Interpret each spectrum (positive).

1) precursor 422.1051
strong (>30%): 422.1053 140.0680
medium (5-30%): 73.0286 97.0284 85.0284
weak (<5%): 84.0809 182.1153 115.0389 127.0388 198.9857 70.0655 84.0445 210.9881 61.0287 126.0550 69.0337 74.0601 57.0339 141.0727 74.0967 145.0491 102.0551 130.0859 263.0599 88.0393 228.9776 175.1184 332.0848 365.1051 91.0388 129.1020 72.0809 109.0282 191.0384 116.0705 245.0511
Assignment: Small ions: 115.0389 C5H7O3+, 85.0284 C4H5O2+, 84.0809 C5H10N+, 84.0445 C4H6NO+, 73.0286 C3H5O2+, 70.0655 C4H8N+, 61.0287 C2H5O2+. Formula candidates: C17H21NNaO10+ 0.19. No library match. Elutes at 0.3 min.

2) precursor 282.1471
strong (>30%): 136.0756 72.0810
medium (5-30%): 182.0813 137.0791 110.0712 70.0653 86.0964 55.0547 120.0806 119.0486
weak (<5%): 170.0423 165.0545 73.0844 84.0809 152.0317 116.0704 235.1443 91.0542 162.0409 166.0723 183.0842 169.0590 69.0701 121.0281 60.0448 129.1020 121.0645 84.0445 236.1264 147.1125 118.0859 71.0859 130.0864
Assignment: Small ions: 120.0806 C8H10N+, 86.0964 C5H12N+, 72.0810 C4H10N+, 70.0653 C4H8N+, 55.0547 C4H7+. No formula scored well. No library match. Elutes at 0.7 min.

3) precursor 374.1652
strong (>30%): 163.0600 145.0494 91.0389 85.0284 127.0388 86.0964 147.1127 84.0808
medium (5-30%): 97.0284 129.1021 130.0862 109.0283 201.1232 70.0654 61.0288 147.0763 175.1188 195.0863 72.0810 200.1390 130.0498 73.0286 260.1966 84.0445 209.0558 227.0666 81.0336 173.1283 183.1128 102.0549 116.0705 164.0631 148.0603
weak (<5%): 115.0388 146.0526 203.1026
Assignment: Small ions: 147.1127 C6H15N2O2+, 147.0763 C5H11N2O3+, 130.0498 C5H8NO3+, 116.0705 C5H10NO2+, 102.0549 C4H8NO2+, 91.0389 C3H7O3+, 86.0964 C5H12N+, 85.0284 C4H5O2+, 84.0808 C5H10N+, 84.0445 C4H6NO+, 73.0286 C3H5O2+, 72.0810 C4H10N+, 70.0654 C4H8N+, 61.0288 C2H5O2+. Possible markers: 86.0964 (leucine or isoleucine immonium), 84.0808 (lysine or pipecolate immonium), 70.0654 (proline immonium). No formula scored well. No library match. Elutes at 0.3 min.

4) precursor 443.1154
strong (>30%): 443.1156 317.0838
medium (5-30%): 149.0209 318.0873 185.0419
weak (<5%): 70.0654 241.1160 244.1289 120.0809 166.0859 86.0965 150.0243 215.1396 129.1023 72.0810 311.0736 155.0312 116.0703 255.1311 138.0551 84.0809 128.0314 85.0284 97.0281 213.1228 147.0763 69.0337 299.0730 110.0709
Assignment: Likely Cc1occc(=O)c1OC1OC(COC2OCC(O)(CO)C2O)C(O)C(O)C1O or a close isomer (C17H24O12, [M+Na]+). (p = 0.78). Elutes at 0.5 min.
Annotated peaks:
- 149.0209 C6H6NaO3+
- 185.0419 C6H10NaO5+
- 317.0838 C11H18NaO9+ loss of C6H6O3
- 443.1156 precursor
Chance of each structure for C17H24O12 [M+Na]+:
- Cc1occc(=O)c1OC1OC(COC2OCC(O)(CO)C2O)C(O)C(O)C1O (12%)
- Cc1occc(=O)c1OC1OC(COC2OCC(O)C(O)C2O)C(O)C(O)C1O (12%)
- something else (76%)

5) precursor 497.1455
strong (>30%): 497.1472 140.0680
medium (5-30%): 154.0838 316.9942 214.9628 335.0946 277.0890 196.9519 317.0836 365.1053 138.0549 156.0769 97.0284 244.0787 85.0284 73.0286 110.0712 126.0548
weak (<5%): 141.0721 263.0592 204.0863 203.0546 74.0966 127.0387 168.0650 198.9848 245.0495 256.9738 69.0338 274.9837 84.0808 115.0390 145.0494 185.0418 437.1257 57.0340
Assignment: Neutral losses: C6H10O5 to 335.0946, C6H12O6 to 317.0836. Small ions: 85.0284 C4H5O2+, 73.0286 C3H5O2+. No formula scored well. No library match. Elutes at 0.3 min.

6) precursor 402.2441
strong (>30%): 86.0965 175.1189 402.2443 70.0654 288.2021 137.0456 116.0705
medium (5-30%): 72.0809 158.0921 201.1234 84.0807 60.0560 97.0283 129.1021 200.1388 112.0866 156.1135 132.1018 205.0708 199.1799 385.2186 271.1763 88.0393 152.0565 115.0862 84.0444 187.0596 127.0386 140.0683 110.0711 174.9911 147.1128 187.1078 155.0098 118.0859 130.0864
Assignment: C16H32N7O5+; most likely C16H31N7O5 as [M+H]+. No structure assigned. A better scan would help confirm this. (p = 0.76). Elutes at 0.4 min.
Annotated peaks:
- 70.0654 C4H8N+
- 72.0809 C4H10N+
- 84.0444 C4H6NO+
- 84.0807 C5H10N+
- 86.0965 C5H12N+
- 88.0393 C3H6NO2+
- 97.0283 C5H5O2+
- 110.0711 C5H8N3+
- 112.0866 C5H10N3+
- 115.0862 C5H11N2O+
- 116.0705 C5H10NO2+
- 118.0859 C5H12NO2+
- 127.0386 C6H7O3+
- 129.1021 C6H13N2O+
- 130.0864 C6H12NO2+
- 132.1018 C6H14NO2+
- 137.0456 C5H5N4O+
- 147.1128 C6H15N2O2+
- 152.0565 C5H6N5O+
- 156.1135 C7H14N3O+
- 158.0921 C6H12N3O2+
- 175.1189 C6H15N4O2+
- 187.0596 C8H11O5+
- 187.1078 C8H15N2O3+
- 199.1799 C11H23N2O+
- 200.1388 C9H18N3O2+
- 201.1234 C9H17N2O3+
- 271.1763 C12H23N4O3+ loss of C4H9N3O2
- 288.2021 C12H26N5O3+ loss of C4H6N2O2
- 385.2186 C16H29N6O5+ loss of NH3
- 402.2443 precursor
Chance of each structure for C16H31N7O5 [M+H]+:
- Asn-Leu-Arg, CC(C)CC(NC(=O)C(N)CC(N)=O)C(=O)NC(CCCN=C(N)N)C(=O)O (7%)
- asparagylisoleucylarginine, CCC(C)C(NC(=O)C(N)CC(N)=O)C(=O)NC(CCCN=C(N)N)C(=O)O (5%)
- something else (88%)

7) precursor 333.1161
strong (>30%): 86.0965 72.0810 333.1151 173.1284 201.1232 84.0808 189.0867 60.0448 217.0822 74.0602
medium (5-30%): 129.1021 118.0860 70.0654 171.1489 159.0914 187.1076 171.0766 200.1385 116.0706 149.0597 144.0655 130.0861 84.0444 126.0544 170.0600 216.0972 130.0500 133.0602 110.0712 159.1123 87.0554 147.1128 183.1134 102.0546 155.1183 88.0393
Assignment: Small ions: 155.1183 C8H15N2O+, 147.1128 C6H15N2O2+, 144.0655 C6H10NO3+, 130.0500 C5H8NO3+, 118.0860 C5H12NO2+, 116.0706 C5H10NO2+, 102.0546 C4H8NO2+, 88.0393 C3H6NO2+, 87.0554 C3H7N2O+, 86.0965 C5H12N+, 84.0808 C5H10N+, 84.0444 C4H6NO+, 74.0602 C3H8NO+, 72.0810 C4H10N+, 70.0654 C4H8N+, 60.0448 C2H6NO+. Possible markers: 86.0965 (leucine or isoleucine immonium), 84.0808 (lysine or pipecolate immonium), 84.0444 (glutamate or glutamine fragment). No formula scored well. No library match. Elutes at 0.4 min.

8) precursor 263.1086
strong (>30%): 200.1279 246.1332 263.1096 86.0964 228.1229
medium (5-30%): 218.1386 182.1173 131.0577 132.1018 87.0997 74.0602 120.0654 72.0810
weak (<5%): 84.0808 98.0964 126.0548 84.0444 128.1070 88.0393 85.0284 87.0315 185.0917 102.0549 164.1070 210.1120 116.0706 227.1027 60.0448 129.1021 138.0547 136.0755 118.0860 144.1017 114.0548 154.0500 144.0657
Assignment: No formula scored well. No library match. Elutes at 0.4 min.

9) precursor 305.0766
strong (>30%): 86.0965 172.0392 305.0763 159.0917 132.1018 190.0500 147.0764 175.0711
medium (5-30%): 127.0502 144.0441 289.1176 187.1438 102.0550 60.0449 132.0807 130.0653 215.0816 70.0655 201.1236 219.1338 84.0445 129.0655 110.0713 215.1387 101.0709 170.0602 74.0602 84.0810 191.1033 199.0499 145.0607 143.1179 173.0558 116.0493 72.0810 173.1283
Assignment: C14H13N2O6+; most likely C14H12N2O6 as [M+H]+. No structure assigned. Elutes at 0.7 min.

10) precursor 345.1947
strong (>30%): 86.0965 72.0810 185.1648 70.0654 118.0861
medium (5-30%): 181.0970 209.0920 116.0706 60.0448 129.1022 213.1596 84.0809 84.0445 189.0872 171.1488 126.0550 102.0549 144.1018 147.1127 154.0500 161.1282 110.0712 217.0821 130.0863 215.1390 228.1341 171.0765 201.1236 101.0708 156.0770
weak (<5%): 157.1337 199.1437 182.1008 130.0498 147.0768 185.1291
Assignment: Small ions: 154.0500 C7H8NO3+, 147.1127 C6H15N2O2+, 118.0861 C5H12NO2+, 116.0706 C5H10NO2+, 102.0549 C4H8NO2+, 101.0708 C4H9N2O+, 86.0965 C5H12N+, 84.0809 C5H10N+, 84.0445 C4H6NO+, 72.0810 C4H10N+, 70.0654 C4H8N+, 60.0448 C2H6NO+. Possible markers: 86.0965 (leucine or isoleucine immonium), 84.0809 (lysine or pipecolate immonium), 84.0445 (glutamate or glutamine fragment). No formula scored well. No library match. Elutes at 0.6 min.

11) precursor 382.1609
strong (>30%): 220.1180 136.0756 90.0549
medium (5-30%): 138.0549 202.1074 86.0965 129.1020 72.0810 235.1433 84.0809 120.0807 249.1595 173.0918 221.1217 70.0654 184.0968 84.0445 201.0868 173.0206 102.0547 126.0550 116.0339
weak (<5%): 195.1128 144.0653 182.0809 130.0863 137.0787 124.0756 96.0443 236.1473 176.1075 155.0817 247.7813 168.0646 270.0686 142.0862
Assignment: C17H24N3O7+; most likely C17H23N3O7 as [M+H]+. No structure assigned. A better scan would help confirm this. (p = 0.86). Elutes at 0.7 min.
Annotated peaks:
- 70.0654 C4H8N+
- 72.0810 C4H10N+
- 84.0445 C4H6NO+
- 84.0809 C5H10N+
- 86.0965 C5H12N+
- 90.0549 C3H8NO2+
- 102.0547 C4H8NO2+
- 116.0339 C4H6NO3+
- 120.0807 C8H10N+
- 126.0550 C6H8NO2+
- 129.1020 C6H13N2O+
- 136.0756 C8H10NO+
- 138.0549 C7H8NO2+
- 144.0653 C6H10NO3+
- 173.0918 C7H13N2O3+
- 182.0809 C9H12NO3+
- 184.0968 C9H14NO3+ loss of C8H10N2O4
- 195.1128 C10H15N2O2+ loss of C7H9NO5
- 201.0868 C8H13N2O4+ loss of C9H11NO3
- 202.1074 C9H16NO4+ loss of C8H8N2O3
- 220.1180 C9H18NO5+ loss of C8H6N2O2
- 235.1433 C13H19N2O2+ loss of C4H5NO5
- 249.1595 C14H21N2O2+ loss of C3H3NO5

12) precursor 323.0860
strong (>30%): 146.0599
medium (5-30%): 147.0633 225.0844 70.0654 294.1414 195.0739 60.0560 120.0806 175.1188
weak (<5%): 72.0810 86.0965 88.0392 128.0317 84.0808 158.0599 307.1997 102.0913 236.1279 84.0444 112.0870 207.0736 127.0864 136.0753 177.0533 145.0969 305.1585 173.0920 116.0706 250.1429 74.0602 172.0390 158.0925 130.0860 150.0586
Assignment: Ion formula probably C14H15N2O7+. This ion alone may not settle the call. (p = 0.59). Elutes at 0.5 min.
Annotated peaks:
- 70.0654 C4H8N+
- 72.0810 C4H10N+
- 120.0806 C8H10N+
- 146.0599 C9H8NO+ loss of C5H7NO6

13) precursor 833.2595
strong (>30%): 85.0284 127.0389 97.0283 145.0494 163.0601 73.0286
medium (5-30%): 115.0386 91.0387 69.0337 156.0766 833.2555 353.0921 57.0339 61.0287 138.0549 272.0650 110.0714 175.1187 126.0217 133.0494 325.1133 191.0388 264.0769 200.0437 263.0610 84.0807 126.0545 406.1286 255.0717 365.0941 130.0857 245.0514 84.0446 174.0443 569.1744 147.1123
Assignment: Small ions: 147.1123 C6H15N2O2+, 115.0386 C5H7O3+, 91.0387 C3H7O3+, 85.0284 C4H5O2+, 84.0807 C5H10N+, 84.0446 C4H6NO+, 73.0286 C3H5O2+, 69.0337 C4H5O+, 61.0287 C2H5O2+, 57.0339 C3H5O+. No formula scored well. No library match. Elutes at 0.3 min.

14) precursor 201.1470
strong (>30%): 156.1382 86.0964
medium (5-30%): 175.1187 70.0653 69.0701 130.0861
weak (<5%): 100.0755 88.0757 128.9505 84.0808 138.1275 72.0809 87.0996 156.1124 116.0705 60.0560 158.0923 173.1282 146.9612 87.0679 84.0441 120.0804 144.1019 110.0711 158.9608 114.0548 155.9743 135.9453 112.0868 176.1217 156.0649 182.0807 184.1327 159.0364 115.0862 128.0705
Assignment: Small ions: 69.0701 C5H9+. No formula scored well. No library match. Elutes at 0.5 min.

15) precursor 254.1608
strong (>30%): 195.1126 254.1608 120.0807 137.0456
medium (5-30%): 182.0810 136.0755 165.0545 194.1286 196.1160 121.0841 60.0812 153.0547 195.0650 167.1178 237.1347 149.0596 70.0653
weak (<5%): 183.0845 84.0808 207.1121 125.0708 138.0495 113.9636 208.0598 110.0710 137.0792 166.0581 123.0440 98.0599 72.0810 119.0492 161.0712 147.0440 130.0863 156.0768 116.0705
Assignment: [M+H]+ of C11H19N5O2; a weak lead is Verpacamide A, NC(N)=NCCCC1NC(=O)C2CCCN2C1=O or something close to it. Likely class: Carboxylic acids and derivatives. (p = 0.53). Elutes at 0.4 min.
Annotated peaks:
- 60.0812 C3H10N+ loss of C8H10N4O2
- 70.0653 C4H8N+ loss of C7H12N4O2
- 84.0808 C5H10N+ loss of C6H10N4O2
- 120.0807 C8H10N+ loss of C3H10N4O2
- 136.0755 C8H10NO+ loss of C3H10N4O
- 137.0456 C5H5N4O+ loss of C6H15NO
- 167.1178 C9H15N2O+ loss of C2H5N3O
- 194.1286 C10H16N3O+ loss of CH4N2O
- 195.1126 C10H15N2O2+ loss of CH5N3
- 237.1347 C11H17N4O2+ loss of NH3
- 254.1608 precursor
Chance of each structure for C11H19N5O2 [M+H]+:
- Verpacamide A, NC(N)=NCCCC1NC(=O)C2CCCN2C1=O (53%)
- something else (47%)

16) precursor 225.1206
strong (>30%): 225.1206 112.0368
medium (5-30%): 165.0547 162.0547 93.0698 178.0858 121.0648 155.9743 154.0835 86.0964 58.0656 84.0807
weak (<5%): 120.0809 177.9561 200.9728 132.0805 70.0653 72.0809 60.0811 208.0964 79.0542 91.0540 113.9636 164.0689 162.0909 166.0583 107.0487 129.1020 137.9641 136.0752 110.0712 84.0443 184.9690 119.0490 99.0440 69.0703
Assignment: Ion formula probably C9H18N2NaO3+. This spectrum alone may not be enough to confirm it. (p = 0.78). Elutes at 0.6 min.
Annotated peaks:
- 58.0656 C3H8N+ loss of C6H10NNaO3
- 60.0811 C3H10N+ loss of C6H8NNaO3
- 70.0653 C4H8N+ loss of C5H10NNaO3
- 72.0809 C4H10N+ loss of C5H8NNaO3
- 79.0542 C6H7+ loss of C3H11N2NaO3
- 84.0807 C5H10N+ loss of C4H8NNaO3
- 86.0964 C5H12N+ loss of C4H6NNaO3
- 91.0540 C7H7+ loss of C2H11N2NaO3
- 93.0698 C7H9+ loss of C2H9N2NaO3
- 112.0368 C3H7NNaO2+ loss of C6H11NO
- 120.0809 C8H10N+ loss of CH8NNaO3
- 121.0648 C8H9O+ loss of CH9N2NaO2
- 132.0805 C9H10N+ loss of H8NNaO3
- 154.0835 C6H13NNaO2+ loss of C3H5NO
- 164.0689 C7H11NNaO2+ loss of C2H7NO
- 225.1206 precursor
Chance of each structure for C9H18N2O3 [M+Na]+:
- Ala-Leu, CC(C)CC(NC(=O)C(C)N)C(=O)O (17%)
- Leu-ala, CC(C)CC(N)C(=O)NC(C)C(=O)O (8%)
- Ala-Ile, CCC(C)C(NC(=O)C(C)N)C(=O)O (7%)
- H-ile-ala-oh, CCC(C)C(N)C(=O)NC(C)C(=O)O (6%)
- something else (62%)

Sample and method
Organism or sample type: Mus musculus
MS platform: Q Exactive
Preparation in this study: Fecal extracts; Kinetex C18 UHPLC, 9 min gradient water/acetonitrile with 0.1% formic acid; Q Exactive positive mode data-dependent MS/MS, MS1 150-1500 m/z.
Material: feces
Method: C18 UHPLC, Q Exactive, positive mode
Strain: C57BL/6N
Dataset: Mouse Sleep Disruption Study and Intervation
Tags: Sleep Disruption
Accession: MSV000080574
